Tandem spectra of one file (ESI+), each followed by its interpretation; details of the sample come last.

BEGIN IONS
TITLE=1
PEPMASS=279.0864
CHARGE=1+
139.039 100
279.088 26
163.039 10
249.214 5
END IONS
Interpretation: Tentative composition C14H15O6+. (p = 0.88). Retention time: 6.3 min.
Fragment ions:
279.088 = C14H15O6+ precursor
163.039 = C9H7O3+
139.039 = C7H7O3+

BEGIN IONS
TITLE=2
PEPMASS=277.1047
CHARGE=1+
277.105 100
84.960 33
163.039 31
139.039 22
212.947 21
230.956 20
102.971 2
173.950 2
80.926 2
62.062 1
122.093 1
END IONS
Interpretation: Likely inorganic or metal-containing ion. (p = 0.80). Retention time: 8.4 min.

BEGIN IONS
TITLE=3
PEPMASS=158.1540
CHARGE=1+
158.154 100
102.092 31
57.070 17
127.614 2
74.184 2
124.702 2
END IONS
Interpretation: Likely formula C9H19NO ([M+H]+, ion C9H20NO+). (p = 0.98). Retention time: 17.0 min.
Fragment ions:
158.154 = C9H20NO+ precursor
102.092 = C5H12NO+ loss of C4H8
57.070 = C4H9+

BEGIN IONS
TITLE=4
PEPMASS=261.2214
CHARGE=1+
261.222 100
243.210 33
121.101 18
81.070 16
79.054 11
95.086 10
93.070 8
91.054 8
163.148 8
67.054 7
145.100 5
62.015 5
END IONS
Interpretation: Composition C18H29O+; not identified further. (p = 1.00). Retention time: 19.4 min.
Fragment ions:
261.222 = C18H29O+ precursor
163.148 = C12H19+ loss of C6H10O
121.101 = C9H13+
95.086 = C7H11+
93.070 = C7H9+
91.054 = C7H7+
81.070 = C6H9+
79.054 = C6H7+
67.054 = C5H7+

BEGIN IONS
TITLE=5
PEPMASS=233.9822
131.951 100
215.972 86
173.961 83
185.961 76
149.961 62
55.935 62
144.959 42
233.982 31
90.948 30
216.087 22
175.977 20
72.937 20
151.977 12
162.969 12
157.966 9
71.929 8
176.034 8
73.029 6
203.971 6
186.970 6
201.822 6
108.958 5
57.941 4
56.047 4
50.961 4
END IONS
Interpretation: Likely inorganic or metal-containing ion. (p = 0.80). Retention time: 1.4 min.

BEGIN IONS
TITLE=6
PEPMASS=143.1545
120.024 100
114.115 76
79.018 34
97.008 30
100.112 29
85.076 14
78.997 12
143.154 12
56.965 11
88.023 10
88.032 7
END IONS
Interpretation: Tentative composition C8H19N2+. This ion alone may not settle the call. Much of the strong signal is not assigned to this ion. Retention time: 0.5 min.

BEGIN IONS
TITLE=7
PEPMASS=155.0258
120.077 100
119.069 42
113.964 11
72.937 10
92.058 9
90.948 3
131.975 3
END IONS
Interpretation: Tentative composition C8H8ClO+. May be an in-source fragment. Much of the strong signal is not assigned to this ion. Retention time: 6.7 min.

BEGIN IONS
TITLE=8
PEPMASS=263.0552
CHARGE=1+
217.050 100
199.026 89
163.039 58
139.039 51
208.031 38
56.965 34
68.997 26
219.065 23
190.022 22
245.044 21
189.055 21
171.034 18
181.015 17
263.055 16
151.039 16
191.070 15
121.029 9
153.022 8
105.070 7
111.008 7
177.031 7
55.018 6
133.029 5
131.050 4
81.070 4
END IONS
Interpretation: Likely formula C13H10O6 ([M+H]+, ion C13H11O6+). (p = 0.71). Retention time: 6.4 min.
Fragment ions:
263.055 = C13H11O6+ precursor
245.044 = C13H9O5+ loss of H2O
219.065 = C12H11O4+ loss of CO2
217.050 = C12H9O4+ loss of CH2O2
191.070 = C11H11O3+ loss of C2O3
189.055 = C11H9O3+ loss of C2H2O3
163.039 = C9H7O3+
151.039 = C8H7O3+
139.039 = C7H7O3+
133.029 = C8H5O2+
121.029 = C7H5O2+
111.008 = C5H3O3+
68.997 = C3HO2+
55.018 = C3H3O+

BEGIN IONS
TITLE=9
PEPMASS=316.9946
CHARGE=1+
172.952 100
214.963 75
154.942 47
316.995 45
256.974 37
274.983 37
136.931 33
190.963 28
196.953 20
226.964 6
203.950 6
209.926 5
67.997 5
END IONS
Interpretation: Likely inorganic or metal-containing ion. (p = 0.80). Retention time: 1.4 min.

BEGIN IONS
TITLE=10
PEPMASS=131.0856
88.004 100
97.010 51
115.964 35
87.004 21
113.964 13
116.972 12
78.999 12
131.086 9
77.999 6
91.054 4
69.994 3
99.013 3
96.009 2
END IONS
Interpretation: Composition C10H11+; not identified further. May be an in-source fragment. Much of the strong signal is not assigned to this ion. Retention time: 18.8 min.

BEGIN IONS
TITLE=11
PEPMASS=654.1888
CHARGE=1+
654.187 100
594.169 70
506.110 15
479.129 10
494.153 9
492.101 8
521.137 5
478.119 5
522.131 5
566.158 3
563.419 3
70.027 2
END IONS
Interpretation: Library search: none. Candidate ion formulas, none certain: C33H33N3NaO8S+ (95% of fragment height). Mass differences fit C2H4O2 to 594.169. Retention time: 20.7 min.

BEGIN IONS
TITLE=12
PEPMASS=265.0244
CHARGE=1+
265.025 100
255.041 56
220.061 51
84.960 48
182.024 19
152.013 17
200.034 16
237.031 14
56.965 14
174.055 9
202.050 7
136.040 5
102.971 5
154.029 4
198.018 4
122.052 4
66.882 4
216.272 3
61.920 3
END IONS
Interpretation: Likely calcium adduct ion: CaC8H9N4O4+. (p = 0.63). Retention time: 5.7 min.

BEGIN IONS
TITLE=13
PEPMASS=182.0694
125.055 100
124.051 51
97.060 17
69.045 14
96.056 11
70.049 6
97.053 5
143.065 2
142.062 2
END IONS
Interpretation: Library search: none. No confident formula. By mass alone: 124.051 C5H6N3O+, 96.056 C4H6N3+, 69.045 C3H5N2+. Retention time: 5.7 min.

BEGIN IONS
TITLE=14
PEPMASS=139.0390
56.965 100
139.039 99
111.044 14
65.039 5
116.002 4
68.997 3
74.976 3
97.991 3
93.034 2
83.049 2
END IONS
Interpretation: Likely formula C7H6O3 ([M+H]+, ion C7H7O3+). Retention time: 11.1 min.

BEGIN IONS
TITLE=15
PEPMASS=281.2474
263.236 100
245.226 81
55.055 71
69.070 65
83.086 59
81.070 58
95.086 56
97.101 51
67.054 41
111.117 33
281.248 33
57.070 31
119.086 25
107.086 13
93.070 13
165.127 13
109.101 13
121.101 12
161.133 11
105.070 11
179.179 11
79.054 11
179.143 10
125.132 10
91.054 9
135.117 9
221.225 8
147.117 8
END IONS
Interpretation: Composition C18H33O2+; not identified further. (p = 1.00). Retention time: 20.0 min.
Fragment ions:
281.248 = C18H33O2+ precursor
245.226 = C18H29+ loss of 2 H2O
179.179 = C13H23+
179.143 = C12H19O+
165.127 = C11H17O+
147.117 = C11H15+
135.117 = C10H15+
125.132 = C9H17+
121.101 = C9H13+
119.086 = C9H11+
111.117 = C8H15+
109.101 = C8H13+
107.086 = C8H11+
105.070 = C8H9+
97.101 = C7H13+
95.086 = C7H11+
93.070 = C7H9+
91.054 = C7H7+
83.086 = C6H11+
81.070 = C6H9+
79.054 = C6H7+
69.070 = C5H9+
67.054 = C5H7+
57.070 = C4H9+
55.055 = C4H7+

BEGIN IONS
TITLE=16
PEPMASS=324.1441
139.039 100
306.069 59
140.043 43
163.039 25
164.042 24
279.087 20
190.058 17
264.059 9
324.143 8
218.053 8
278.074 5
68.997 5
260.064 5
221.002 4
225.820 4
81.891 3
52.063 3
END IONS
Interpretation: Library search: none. No confident formula. Mass differences fit C2H7N to 279.087. By mass alone: 139.039 C7H7O3+. Retention time: 8.6 min.

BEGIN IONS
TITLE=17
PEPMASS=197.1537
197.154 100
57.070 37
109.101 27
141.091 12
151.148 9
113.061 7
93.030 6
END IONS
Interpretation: Likely formula C12H20O2 ([M+H]+, ion C12H21O2+). (p = 0.74). Retention time: 18.1 min.
Fragment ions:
197.154 = C12H21O2+ precursor
151.148 = C11H19+ loss of CH2O2
141.091 = C8H13O2+ loss of C4H8
113.061 = C6H9O2+ loss of C6H12
109.101 = C8H13+ loss of C4H8O2
57.070 = C4H9+

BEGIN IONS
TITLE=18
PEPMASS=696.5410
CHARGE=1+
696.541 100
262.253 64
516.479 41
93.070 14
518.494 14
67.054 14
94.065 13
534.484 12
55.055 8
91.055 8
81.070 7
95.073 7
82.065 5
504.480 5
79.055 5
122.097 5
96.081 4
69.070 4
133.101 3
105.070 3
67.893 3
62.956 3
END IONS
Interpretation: A weak lead: HexCer 34:3;O2, C40H73NO8, [M+H]+. (p = 0.56). Retention time: 19.7 min.
Fragment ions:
696.541 = C40H74NO8+ precursor
518.494 = C34H64NO2+
516.479 = C34H62NO2+
504.480 = C33H62NO2+
262.253 = C18H32N+
133.101 = C10H13+
122.097 = C8H12N+
105.070 = C8H9+
96.081 = C6H10N+
94.065 = C6H8N+
93.070 = C7H9+
91.055 = C7H7+
82.065 = C5H8N+
81.070 = C6H9+
79.055 = C6H7+
69.070 = C5H9+
67.054 = C5H7+
55.055 = C4H7+

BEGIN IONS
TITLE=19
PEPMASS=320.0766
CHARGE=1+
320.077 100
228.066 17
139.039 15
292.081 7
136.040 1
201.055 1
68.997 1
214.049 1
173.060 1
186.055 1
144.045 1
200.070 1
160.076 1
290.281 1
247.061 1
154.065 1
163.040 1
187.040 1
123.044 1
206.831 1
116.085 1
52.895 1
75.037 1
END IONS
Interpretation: Tentative composition C15H14NO7+. (p = 0.85). Retention time: 5.5 min.
Fragment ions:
320.077 = C15H14NO7+ precursor
247.061 = C13H11O5+ loss of C2H3NO2
228.066 = C13H10NO3+ loss of C2H4O4
214.049 = C12H8NO3+
201.055 = C12H9O3+
187.040 = C11H7O3+
186.055 = C11H8NO2+
173.060 = C11H9O2+
163.040 = C9H7O3+
160.076 = C10H10NO+
154.065 = C11H8N+
144.045 = C9H6NO+
139.039 = C7H7O3+
136.040 = C7H6NO2+
123.044 = C7H7O2+
68.997 = C3HO2+

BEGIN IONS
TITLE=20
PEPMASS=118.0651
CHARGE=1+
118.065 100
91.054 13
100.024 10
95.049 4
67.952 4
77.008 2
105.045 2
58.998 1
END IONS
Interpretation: Tentative composition C8H8N+. Retention time: 6.7 min.

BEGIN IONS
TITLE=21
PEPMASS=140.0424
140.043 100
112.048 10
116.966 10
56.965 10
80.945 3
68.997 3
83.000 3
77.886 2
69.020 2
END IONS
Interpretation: Composition C7H7O3+; not identified further. What was isolated is the M+1 isotope of that ion. Retention time: 10.2 min.

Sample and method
Organism: Camellia sinensis
Instrument: Thermo Q-Exactive Focus
This injection: factory: Guangxi Wuzhou Maosheng Tea Industry Co. Ltd; material: dark tea leaves; treatment: Liubao tea; time: 6 years storage
Title: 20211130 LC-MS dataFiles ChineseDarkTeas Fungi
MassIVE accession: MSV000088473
